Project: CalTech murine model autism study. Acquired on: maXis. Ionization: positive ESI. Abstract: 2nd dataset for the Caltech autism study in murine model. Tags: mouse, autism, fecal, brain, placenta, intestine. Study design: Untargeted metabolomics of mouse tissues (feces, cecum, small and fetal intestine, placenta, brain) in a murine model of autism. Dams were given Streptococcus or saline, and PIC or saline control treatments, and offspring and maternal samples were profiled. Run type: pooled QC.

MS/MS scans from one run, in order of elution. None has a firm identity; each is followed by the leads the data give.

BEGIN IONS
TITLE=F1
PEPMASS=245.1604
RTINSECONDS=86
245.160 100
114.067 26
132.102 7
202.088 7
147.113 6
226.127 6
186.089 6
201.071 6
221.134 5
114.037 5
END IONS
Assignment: Best ion formula, uncertain: C10H21N4O3+. A better scan would help confirm this.

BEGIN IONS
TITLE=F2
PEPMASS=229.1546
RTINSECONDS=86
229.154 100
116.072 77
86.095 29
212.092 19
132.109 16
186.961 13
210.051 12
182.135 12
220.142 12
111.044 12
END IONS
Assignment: Likely formula C11H20N2O3 ([M+H]+, ion C11H21N2O3+).

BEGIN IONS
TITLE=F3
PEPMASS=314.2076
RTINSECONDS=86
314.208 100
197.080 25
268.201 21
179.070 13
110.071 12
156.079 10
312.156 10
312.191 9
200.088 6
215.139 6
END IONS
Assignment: Best ion formula, uncertain: C15H28N3O4+. This spectrum alone may not be enough to confirm it.
Candidates for C15H27N3O4 [M+H]+, with the chance of each: 0.11 CCCCCC(O)C(CCO)n1cnc(CC(N)C(=O)O)c1 (in silico); 0.89 something else
Peak formulas, by exact mass: 110.071 = C5H8N3+; 197.080 = C10H13O4+; 215.139 = C10H19N2O3+ (loss of C5H9NO); 268.201 = C14H26N3O2+ (loss of CH2O2); 314.208 = C15H28N3O4+ precursor

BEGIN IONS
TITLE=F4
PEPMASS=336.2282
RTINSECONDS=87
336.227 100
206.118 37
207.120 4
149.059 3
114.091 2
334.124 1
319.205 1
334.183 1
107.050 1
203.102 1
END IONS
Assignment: Likely formula C18H29N3O3 ([M+H]+, ion C18H30N3O3+). A better scan would help confirm this.
Peak formulas, by exact mass: 114.091 = C6H12NO+; 149.059 = C9H9O2+; 206.118 = C12H16NO2+; 336.227 = C18H30N3O3+ precursor

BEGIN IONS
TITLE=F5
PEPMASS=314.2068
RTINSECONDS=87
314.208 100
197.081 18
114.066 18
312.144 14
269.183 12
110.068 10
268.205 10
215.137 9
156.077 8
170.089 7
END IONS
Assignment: Best ion formula, uncertain: C15H28N3O4+. This spectrum alone may not be enough to confirm it.

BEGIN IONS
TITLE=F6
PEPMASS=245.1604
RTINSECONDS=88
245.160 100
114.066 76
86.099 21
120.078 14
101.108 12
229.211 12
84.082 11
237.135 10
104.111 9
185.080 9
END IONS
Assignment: Best ion formula, uncertain: C10H21N4O3+. A better scan would help confirm this.

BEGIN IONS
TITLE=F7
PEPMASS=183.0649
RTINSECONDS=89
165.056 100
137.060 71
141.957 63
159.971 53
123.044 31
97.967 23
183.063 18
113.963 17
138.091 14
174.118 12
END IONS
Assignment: Ion formula C9H11O4+; adduct and structure open. A better scan would help confirm this.

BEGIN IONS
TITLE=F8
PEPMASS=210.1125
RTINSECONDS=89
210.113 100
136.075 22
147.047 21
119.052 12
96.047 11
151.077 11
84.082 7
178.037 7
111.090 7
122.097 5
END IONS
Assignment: Ion formula C11H16NO3+; adduct and structure open.

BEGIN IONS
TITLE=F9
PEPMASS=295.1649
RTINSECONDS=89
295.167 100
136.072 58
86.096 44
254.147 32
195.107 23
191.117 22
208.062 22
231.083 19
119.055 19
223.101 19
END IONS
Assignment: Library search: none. Formula: undetermined. Low-mass fragments fit 86.096 C5H12N+. Commonly read as 86.096 (leucine or isoleucine immonium), though other structures fit.

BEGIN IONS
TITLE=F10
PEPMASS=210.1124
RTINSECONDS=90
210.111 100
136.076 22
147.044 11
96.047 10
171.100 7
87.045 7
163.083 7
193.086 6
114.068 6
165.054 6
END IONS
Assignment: Likely formula C11H15NO3 ([M+H]+, ion C11H16NO3+).

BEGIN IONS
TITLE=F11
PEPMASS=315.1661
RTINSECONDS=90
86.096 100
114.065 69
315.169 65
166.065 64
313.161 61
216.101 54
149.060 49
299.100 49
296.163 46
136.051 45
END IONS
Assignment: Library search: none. Formula: undetermined. Low-mass fragments fit 114.065 C4H8N3O+, 86.096 C5H12N+. Commonly read as 86.096 (leucine or isoleucine immonium), though other structures fit.

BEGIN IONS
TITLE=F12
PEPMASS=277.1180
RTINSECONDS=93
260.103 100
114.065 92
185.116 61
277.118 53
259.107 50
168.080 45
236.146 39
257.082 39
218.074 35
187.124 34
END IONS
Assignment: Best ion formula, uncertain: C14H17N2O4+. A better scan would help confirm this. Much of the strong signal is not assigned to this ion.

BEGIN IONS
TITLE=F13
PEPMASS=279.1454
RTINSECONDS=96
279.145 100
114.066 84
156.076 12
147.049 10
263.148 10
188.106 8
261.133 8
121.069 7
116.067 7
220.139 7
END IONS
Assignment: Best ion formula, uncertain: C13H19N4O3+. A better scan would help confirm this.
Peak formulas, by exact mass: 114.066 = C4H8N3O+; 261.133 = C13H17N4O2+ (loss of H2O); 279.145 = C13H19N4O3+ precursor

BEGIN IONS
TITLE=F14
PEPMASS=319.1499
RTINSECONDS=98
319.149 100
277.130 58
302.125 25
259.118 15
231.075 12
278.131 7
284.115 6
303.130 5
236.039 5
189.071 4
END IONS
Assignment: Best ion formula, uncertain: C14H19N6O3+.
Peak formulas, by exact mass: 231.075 = C12H11N2O3+ (loss of C2H8N4); 259.118 = C13H15N4O2+ (loss of CH4N2O); 277.130 = C13H17N4O3+ (loss of CH2N2); 302.125 = C14H16N5O3+ (loss of NH3); 319.149 = C14H19N6O3+ precursor

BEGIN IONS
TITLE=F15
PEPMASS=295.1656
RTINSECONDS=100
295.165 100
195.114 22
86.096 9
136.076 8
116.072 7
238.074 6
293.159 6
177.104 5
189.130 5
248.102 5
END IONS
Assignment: Ion formula C15H23N2O4+; adduct and structure open. A better scan would help confirm this.

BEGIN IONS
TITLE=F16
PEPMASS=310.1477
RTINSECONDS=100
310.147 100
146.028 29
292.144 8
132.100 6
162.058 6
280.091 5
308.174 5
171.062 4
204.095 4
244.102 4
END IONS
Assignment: Best ion formula, uncertain: C16H24NO3S+. A better scan would help confirm this.

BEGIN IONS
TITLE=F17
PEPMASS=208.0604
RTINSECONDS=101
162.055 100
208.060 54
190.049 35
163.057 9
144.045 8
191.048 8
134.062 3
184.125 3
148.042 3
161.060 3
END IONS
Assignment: Likely formula C10H9NO4 ([M+H]+, ion C10H10NO4+). A better scan would help confirm this.
Peak formulas, by exact mass: 144.045 = C9H6NO+ (loss of CH2O2 + H2O); 162.055 = C9H8NO2+ (loss of CH2O2); 190.049 = C10H8NO3+ (loss of H2O); 208.060 = C10H10NO4+ precursor

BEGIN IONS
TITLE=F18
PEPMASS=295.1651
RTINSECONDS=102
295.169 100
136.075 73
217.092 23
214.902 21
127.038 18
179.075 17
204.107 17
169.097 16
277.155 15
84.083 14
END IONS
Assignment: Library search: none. Formula: undetermined. Neutral losses: H2O to 277.155.

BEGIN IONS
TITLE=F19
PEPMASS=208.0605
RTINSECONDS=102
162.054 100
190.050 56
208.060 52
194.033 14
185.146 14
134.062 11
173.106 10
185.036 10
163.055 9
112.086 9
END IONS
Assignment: Likely formula C10H9NO4 ([M+H]+, ion C10H10NO4+).

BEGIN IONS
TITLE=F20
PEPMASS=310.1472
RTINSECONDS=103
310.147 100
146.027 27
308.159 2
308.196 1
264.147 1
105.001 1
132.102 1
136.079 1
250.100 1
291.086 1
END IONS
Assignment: Best ion formula, uncertain: C16H24NO3S+.
Peak formulas, by exact mass: 105.001 = C3H5O2S+; 132.102 = C6H14NO2+; 146.027 = C5H8NO2S+; 310.147 = C16H24NO3S+ precursor

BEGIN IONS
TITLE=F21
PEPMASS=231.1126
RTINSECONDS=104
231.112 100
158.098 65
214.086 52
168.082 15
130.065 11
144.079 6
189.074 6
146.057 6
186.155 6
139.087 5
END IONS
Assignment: Likely formula C13H14N2O2 ([M+H]+, ion C13H15N2O2+).

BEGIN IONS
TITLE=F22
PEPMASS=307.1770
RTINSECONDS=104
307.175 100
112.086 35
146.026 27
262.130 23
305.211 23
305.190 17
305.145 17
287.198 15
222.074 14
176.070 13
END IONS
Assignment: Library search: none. Formula: undetermined. Low-mass fragments fit 112.086 C5H10N3+.

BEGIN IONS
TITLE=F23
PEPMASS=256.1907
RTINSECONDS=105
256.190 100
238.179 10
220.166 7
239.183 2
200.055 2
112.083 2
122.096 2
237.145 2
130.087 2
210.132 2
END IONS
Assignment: Ion formula C14H26NO3+; adduct and structure open.

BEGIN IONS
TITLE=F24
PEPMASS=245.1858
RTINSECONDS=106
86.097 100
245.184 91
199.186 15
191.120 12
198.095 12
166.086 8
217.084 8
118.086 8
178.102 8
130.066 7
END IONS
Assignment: Likely formula C12H24N2O3 ([M+H]+, ion C12H25N2O3+). Class: Carboxylic acids and derivatives.
Candidates for C12H24N2O3 [M+H]+, with the chance of each: 0.23 Leucylleucine, CC(C)CC(N)C(=O)NC(CC(C)C)C(=O)O; 0.08 H-Leu-Ile-OH, CCC(C)C(NC(=O)C(N)CC(C)C)C(=O)O; 0.03 H-Ile-Leu-OH, CCC(C)C(N)C(=O)NC(CC(C)C)C(=O)O; 0.66 something else
Peak formulas, by exact mass: 86.097 = C5H12N+; 118.086 = C5H12NO2+; 245.184 = C12H25N2O3+ precursor

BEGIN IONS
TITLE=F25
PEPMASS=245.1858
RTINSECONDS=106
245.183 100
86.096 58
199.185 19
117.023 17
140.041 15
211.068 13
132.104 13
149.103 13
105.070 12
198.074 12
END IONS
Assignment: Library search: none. Formula: undetermined. Low-mass fragments fit 86.096 C5H12N+. Commonly read as 86.096 (leucine or isoleucine immonium), though other structures fit.

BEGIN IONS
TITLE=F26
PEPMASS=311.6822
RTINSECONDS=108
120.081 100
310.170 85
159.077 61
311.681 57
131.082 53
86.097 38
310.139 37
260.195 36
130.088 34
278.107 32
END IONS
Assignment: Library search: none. Formula: undetermined.

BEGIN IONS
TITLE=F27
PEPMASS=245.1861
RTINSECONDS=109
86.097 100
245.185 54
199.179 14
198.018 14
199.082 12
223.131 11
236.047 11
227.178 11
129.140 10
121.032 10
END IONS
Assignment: Tentatively H-Leu-Ile-OH, CCC(C)C(NC(=O)C(N)CC(C)C)C(=O)O or a related isomer (C12H24N2O3, [M+H]+).
Candidates for C12H24N2O3 [M+H]+, with the chance of each: 0.26 Leucylleucine, CC(C)CC(N)C(=O)NC(CC(C)C)C(=O)O; 0.07 H-Leu-Ile-OH, CCC(C)C(NC(=O)C(N)CC(C)C)C(=O)O; 0.67 something else
Peak formulas, by exact mass: 86.097 = C5H12N+; 199.179 = C11H23N2O+ (loss of CH2O2); 245.185 = C12H25N2O3+ precursor

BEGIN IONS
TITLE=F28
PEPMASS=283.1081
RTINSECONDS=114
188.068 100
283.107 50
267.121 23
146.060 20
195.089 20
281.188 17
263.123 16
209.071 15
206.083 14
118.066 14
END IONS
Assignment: Best ion formula, uncertain: C16H15N2O3+. A better scan would help confirm this. Much of the strong signal is not assigned to this ion.

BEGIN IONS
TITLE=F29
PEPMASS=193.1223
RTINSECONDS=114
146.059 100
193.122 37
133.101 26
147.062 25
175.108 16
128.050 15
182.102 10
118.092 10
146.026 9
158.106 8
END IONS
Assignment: Best ion formula, uncertain: C12H17O2+.

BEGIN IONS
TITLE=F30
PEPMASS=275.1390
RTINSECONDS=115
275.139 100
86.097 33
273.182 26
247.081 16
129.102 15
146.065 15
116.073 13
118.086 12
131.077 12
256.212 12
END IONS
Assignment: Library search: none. Formula: undetermined. Low-mass fragments fit 86.097 C5H12N+. Commonly read as 86.097 (leucine or isoleucine immonium), though other structures fit.
